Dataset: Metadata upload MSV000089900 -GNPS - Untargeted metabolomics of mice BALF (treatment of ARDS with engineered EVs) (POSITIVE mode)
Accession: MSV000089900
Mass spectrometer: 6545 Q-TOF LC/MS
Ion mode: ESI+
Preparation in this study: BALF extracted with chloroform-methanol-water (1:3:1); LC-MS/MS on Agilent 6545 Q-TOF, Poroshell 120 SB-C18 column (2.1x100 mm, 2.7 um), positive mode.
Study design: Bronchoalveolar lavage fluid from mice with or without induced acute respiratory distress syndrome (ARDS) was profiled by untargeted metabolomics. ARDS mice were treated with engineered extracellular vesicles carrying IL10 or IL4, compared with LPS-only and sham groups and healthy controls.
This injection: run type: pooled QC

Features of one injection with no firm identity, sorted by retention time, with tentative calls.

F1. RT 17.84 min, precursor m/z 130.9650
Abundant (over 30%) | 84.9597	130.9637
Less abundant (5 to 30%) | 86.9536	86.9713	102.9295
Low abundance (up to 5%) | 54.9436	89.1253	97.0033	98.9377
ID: Likely inorganic or metal-containing ion. A better scan would help confirm this. Confidence 0.72.

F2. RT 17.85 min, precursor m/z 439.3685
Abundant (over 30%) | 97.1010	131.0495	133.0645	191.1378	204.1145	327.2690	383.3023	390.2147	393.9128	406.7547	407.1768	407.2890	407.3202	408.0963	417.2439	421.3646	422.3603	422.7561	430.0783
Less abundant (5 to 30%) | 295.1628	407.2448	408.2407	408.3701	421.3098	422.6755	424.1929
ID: Mass differences fit C4H8 to 383.3023. No formula scored well. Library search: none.

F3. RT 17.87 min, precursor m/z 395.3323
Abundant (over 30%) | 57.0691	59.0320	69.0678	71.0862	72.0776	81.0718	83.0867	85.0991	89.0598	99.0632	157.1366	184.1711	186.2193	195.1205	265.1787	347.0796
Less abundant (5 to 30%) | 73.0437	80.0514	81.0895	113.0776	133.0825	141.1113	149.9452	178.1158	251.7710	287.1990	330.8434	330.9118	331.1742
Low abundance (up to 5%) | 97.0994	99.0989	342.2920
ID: No formula scored well. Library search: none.

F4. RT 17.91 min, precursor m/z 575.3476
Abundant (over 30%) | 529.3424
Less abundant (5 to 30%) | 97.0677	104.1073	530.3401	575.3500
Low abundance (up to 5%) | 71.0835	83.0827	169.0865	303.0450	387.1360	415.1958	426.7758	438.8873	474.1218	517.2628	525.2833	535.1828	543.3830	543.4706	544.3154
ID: Mass differences fit CH2O2 to 529.3424. Candidate ion formulas, none certain: C35H47N2O5+, score 0.34. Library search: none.

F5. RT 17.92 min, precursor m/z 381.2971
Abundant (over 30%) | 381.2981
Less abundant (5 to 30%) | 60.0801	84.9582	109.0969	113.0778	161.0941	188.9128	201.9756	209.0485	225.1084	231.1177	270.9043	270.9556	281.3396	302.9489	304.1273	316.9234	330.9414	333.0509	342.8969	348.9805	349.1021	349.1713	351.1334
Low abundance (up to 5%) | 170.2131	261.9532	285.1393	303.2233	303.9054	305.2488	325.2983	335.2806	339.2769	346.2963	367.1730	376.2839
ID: Tentative composition C21H42NaO4+. This ion alone may not settle the call. Much of the strong signal is not assigned to this ion.

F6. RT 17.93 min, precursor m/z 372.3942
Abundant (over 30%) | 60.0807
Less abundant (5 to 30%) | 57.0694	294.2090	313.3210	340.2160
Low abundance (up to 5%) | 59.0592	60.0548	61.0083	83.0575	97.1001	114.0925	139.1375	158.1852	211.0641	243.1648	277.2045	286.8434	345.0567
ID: Mass differences fit C3H9N to 313.3210. No formula scored well. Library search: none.

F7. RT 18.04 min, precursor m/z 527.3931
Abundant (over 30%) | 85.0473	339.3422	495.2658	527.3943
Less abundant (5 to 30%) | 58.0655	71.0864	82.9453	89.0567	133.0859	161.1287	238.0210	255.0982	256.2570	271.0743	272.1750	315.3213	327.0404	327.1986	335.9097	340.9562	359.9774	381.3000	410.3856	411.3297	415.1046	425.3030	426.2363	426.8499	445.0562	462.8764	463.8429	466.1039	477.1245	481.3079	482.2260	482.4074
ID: No formula scored well. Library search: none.

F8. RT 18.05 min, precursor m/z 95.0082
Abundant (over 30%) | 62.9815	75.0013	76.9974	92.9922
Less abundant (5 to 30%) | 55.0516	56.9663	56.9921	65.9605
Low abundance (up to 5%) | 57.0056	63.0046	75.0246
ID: Mass differences fit H2O to 76.9974, HF to 75.0013, CH4O to 62.9815. No formula scored well. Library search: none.

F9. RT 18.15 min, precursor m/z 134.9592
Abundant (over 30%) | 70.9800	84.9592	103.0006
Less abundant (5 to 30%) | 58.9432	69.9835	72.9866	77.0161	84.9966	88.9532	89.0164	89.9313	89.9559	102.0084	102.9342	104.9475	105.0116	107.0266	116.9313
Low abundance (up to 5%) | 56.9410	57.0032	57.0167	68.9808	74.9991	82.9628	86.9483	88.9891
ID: Likely inorganic or metal-containing ion. Confidence 0.80.

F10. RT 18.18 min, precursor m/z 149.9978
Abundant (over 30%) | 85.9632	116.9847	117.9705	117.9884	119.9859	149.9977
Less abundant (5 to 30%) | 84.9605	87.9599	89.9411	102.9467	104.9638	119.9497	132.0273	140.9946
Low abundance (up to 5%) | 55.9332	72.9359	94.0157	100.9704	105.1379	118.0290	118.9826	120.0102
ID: Likely inorganic or metal-containing ion. Confidence 0.80.

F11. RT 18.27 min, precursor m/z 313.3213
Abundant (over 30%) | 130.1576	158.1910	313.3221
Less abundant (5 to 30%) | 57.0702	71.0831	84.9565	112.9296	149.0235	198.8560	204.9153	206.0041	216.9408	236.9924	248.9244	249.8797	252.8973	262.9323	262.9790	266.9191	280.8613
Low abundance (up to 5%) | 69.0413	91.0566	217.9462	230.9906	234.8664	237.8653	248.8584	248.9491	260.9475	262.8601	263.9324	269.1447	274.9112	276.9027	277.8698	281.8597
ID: Tentative composition C19H41N2O+.

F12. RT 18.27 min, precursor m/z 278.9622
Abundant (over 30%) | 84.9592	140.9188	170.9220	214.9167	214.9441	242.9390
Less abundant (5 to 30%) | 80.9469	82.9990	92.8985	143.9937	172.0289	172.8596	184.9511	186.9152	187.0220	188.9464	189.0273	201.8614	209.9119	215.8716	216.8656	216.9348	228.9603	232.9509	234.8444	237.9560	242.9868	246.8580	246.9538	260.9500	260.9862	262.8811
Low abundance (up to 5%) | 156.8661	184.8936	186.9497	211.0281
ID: Mass differences fit H2O to 260.9500, 2 H2O to 242.9390, CH2O2 + H2O to 214.9441. No formula scored well. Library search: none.

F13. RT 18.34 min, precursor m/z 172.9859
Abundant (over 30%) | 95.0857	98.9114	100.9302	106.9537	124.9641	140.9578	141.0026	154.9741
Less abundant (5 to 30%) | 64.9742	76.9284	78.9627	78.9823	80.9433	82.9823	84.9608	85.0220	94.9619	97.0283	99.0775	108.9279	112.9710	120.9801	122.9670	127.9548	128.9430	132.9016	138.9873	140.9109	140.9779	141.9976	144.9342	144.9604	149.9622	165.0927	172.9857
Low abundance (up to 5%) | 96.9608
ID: Likely inorganic or metal-containing ion. A better scan would help confirm this. Confidence 0.78.

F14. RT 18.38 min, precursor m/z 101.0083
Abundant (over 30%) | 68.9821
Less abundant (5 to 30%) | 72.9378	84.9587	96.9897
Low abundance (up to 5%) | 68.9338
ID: Likely inorganic or metal-containing ion. Confidence 0.80.

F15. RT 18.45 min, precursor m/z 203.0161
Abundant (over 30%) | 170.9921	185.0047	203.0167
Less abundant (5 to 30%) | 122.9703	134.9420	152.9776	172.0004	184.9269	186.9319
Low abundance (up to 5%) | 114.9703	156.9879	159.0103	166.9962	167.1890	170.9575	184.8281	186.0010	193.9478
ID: Tentative composition C5H8NaO7+. This ion alone may not settle the call. Confidence 0.73.
Assigned peaks: 185.0047 C5H6NaO6+ loss of H2O | 203.0167 precursor
